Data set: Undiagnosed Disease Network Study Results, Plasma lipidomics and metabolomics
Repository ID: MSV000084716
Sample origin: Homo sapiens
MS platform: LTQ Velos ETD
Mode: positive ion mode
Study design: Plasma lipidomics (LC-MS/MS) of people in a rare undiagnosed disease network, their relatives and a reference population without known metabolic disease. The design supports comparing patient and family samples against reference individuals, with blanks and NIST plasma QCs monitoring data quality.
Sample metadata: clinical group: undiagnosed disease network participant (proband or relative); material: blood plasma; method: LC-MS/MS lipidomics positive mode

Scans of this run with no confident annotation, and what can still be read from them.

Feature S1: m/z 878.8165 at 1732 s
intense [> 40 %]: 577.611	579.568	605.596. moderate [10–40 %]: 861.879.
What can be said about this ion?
Tentative composition C55H108NO6+. This scan alone may not settle the call.

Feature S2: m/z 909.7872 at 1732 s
intense [> 40 %]: 625.611 [C40H81O4+]	627.627 [C40H83O4+]. moderate [10–40 %]: 626.654	628.693	653.630. faint [≤ 10 %]: 599.555	603.606	605.649	607.658	629.628.
Which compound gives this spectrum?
C57H106NaO6+; most likely C57H106O6 as [M+Na]+. No structure assigned. Likely class: Glycerolipids. This scan alone may not settle the call. (p = 0.89)

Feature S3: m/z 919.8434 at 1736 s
intense [> 40 %]: 619.565	620.570	632.571. moderate [10–40 %]: 95.085 [C7H11+]	135.117 [C10H15+]	265.251	591.538 [C38H71O4+]	592.538	604.540	631.565.
What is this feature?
Tentative composition C57H111N2O6+. Another ion of the same compound would help confirm this. (p = 0.63)

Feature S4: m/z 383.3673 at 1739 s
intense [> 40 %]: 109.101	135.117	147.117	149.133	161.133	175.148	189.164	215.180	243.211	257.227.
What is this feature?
Ranked ion formulas (unconfirmed): C28H47+ 0.86. Under C28H47+: fragment formulas: 257.227 C19H29+, 243.211 C18H27+, 215.180 C16H23+, 189.164 C14H21+, 175.148 C13H19+, 161.133 C12H17+, 149.133 C11H17+, 147.117 C11H15+, 135.117 C10H15+, 109.101 C8H13+.

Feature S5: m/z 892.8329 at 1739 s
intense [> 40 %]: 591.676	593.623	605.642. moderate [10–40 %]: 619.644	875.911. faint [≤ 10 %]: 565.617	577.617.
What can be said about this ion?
Ion formula C56H110NO6+; adduct and structure open. This scan alone may not settle the call.

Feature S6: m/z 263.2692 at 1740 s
intense [> 40 %]: 132.138 [C7H18NO+ (C7H17NO lost)]. faint [≤ 10 %]: 245.227.
Identity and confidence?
Tentative composition C14H35N2O2+. (p = 0.74)

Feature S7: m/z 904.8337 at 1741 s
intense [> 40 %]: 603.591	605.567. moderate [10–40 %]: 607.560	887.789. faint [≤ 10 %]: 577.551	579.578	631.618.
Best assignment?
Ion formula C57H110NO6+; adduct and structure open. This scan alone may not settle the call.

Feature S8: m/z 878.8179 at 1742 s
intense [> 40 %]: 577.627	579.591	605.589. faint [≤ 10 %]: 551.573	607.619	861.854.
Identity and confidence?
Tentative composition C55H108NO6+.

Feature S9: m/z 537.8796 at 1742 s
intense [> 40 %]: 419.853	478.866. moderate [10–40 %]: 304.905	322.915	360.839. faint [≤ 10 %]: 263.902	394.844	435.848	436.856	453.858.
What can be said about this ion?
Reads as inorganic or metal-containing ion. (p = 0.80)

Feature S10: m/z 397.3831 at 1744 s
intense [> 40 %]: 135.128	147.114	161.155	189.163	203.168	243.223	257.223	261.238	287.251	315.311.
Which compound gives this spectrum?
Tentative composition C29H49+. This scan alone may not settle the call. Some main peaks are unassigned, so the spectrum may be mixed.

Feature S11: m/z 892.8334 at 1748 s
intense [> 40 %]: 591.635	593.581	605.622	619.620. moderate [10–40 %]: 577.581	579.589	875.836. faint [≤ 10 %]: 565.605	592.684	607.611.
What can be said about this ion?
Tentative composition C56H110NO6+.

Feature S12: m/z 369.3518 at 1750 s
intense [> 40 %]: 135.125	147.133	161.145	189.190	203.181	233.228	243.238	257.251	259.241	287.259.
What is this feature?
Ion formula C27H45+; adduct and structure open. This scan alone may not settle the call. Some main peaks are unassigned, so the spectrum may be mixed.

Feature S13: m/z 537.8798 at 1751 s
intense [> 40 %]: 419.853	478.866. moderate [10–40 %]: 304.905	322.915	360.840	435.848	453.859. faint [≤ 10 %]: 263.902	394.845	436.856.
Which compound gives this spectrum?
Reads as inorganic or metal-containing ion. (p = 0.80)

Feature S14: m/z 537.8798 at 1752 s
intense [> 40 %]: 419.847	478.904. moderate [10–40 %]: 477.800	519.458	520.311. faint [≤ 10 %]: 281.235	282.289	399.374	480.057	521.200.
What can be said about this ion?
Reads as inorganic or metal-containing ion. This scan alone may not settle the call. (p = 0.78)

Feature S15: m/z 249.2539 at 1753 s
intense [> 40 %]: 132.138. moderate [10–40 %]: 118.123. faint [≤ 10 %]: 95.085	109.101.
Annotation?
Low-mass fragments fit 132.138 C7H18NO+, 118.123 C6H16NO+.
